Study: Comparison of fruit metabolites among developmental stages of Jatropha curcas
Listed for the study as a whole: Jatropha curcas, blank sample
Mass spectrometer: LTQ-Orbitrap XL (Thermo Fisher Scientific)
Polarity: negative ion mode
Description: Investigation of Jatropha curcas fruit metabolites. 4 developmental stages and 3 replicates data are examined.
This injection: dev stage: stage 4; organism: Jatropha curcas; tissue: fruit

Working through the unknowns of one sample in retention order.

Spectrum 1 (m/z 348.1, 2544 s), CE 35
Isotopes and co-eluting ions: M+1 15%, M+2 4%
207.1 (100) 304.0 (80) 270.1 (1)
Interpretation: Tentatively Ampicillin, CC1(C)SC2C(NC(=O)C(N)c3ccccc3)C(=O)N2C1C(=O)O or a related isomer (C16H19N3O4S, [M-H]-). A better scan would help confirm this. Confidence 0.56.
Structure candidates for C16H19N3O4S [M-H]-, most likely first: Ampicillin, CC1(C)SC2C(NC(=O)C(N)c3ccccc3)C(=O)N2C1C(=O)O, p=0.56; CC1(C)SC2CN(NC(=O)Cc3ccccc3)C(=O)N2C1C(=O)O, p=0.03; CC1(C(=O)O)CSC2C(NC(=O)C(N)c3ccccc3)C(=O)N2C1, p=0.03; not listed, p=0.38

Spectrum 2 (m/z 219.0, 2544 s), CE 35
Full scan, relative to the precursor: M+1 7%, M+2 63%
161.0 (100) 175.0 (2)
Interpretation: Ion formula probably C8H5Cl2O3-.

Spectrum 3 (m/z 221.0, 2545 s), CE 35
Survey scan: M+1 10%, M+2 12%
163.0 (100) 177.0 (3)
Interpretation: The ion is C8H5Cl2O3-. The selected precursor is its M+2 isotope peak.

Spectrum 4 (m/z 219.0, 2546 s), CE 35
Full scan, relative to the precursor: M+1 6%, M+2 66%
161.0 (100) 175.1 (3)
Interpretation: [M-H]- of C8H6Cl2O3; best candidate, uncertain: 2,4-Dichlorophenoxyacetic acid, O=C(O)COc1ccc(Cl)cc1Cl.

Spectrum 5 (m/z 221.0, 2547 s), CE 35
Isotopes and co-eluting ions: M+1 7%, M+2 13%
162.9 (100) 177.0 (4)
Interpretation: The ion is C8H5Cl2O3-. The selected precursor is its M+2 isotope peak.

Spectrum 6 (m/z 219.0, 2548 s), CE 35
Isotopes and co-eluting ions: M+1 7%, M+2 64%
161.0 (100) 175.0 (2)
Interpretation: [M-H]- of C8H6Cl2O3; best candidate, uncertain: 2,4-Dichlorophenoxyacetic acid, O=C(O)COc1ccc(Cl)cc1Cl. Class: Benzene and substituted derivatives. Confidence 0.65.
Structure candidates for C8H6Cl2O3 [M-H]-, most likely first: 2,4-Dichlorophenoxyacetic acid, O=C(O)COc1ccc(Cl)cc1Cl, p=0.65; not listed, p=0.35

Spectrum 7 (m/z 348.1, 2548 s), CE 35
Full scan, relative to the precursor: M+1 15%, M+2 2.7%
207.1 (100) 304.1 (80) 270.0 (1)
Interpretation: Tentatively Ampicillin, CC1(C)SC2C(NC(=O)C(N)c3ccccc3)C(=O)N2C1C(=O)O or a related isomer (C16H19N3O4S, [M-H]-). Confidence 0.64.
Structure candidates for C16H19N3O4S [M-H]-, most likely first: Ampicillin, CC1(C)SC2C(NC(=O)C(N)c3ccccc3)C(=O)N2C1C(=O)O, p=0.45; Penicillin T, CC1(C)SC2C(NC(=O)Cc3ccc(N)cc3)C(=O)N2C1C(=O)O, p=0.07; not listed, p=0.48

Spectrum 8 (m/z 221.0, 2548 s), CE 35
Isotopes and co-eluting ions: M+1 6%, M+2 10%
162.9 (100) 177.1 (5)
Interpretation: The ion is C8H5Cl2O3-. The selected precursor is its M+2 isotope peak.

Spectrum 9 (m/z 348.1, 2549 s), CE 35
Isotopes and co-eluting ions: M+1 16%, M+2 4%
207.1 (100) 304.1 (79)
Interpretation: Ion formula probably C16H18N3O4S-. A better scan would help confirm this.

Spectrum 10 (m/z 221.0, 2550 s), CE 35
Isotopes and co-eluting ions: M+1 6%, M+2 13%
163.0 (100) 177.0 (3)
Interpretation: The ion is C8H5Cl2O3-. The selected precursor is its M+2 isotope peak.

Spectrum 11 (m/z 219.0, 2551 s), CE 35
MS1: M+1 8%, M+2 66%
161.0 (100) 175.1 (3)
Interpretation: Ion formula probably C8H5Cl2O3-.

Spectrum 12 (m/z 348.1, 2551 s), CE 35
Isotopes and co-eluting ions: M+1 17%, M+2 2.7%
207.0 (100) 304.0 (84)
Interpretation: Tentatively Ampicillin, CC1(C)SC2C(NC(=O)C(N)c3ccccc3)C(=O)N2C1C(=O)O or a related isomer (C16H19N3O4S, [M-H]-). A better scan would help confirm this. Confidence 0.56.
Structure candidates for C16H19N3O4S [M-H]-, most likely first: Ampicillin, CC1(C)SC2C(NC(=O)C(N)c3ccccc3)C(=O)N2C1C(=O)O, p=0.56; CC1(C)SC2CN(NC(=O)Cc3ccccc3)C(=O)N2C1C(=O)O, p=0.03; CC1(C(=O)O)CSC2C(NC(=O)C(N)c3ccccc3)C(=O)N2C1, p=0.03; not listed, p=0.38

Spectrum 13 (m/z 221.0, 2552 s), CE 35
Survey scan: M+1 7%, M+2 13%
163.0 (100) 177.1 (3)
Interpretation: The ion is C8H5Cl2O3-. The selected precursor is its M+2 isotope peak.

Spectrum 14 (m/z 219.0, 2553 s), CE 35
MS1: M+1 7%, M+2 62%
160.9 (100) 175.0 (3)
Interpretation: The ion is C8H5Cl2O3-. A better scan would help confirm this.

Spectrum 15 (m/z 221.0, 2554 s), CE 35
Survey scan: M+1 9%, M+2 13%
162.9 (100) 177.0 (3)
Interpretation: The ion is C8H5Cl2O3-. The selected precursor is its M+2 isotope peak.

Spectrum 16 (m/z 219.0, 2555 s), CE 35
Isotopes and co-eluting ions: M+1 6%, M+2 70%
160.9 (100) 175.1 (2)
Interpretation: Ion formula probably C8H5Cl2O3-. A better scan would help confirm this.

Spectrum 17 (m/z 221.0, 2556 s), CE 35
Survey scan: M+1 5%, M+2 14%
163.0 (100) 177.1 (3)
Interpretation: Ion formula probably C8H5Cl2O3-. The selected precursor is its M+2 isotope peak.

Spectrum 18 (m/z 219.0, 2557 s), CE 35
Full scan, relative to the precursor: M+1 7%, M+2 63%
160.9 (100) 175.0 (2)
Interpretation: Ion formula probably C8H5Cl2O3-.

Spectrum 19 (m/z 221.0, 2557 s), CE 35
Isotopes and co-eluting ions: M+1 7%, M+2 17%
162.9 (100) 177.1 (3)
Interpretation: The ion is C8H5Cl2O3-. The selected precursor is its M+2 isotope peak.
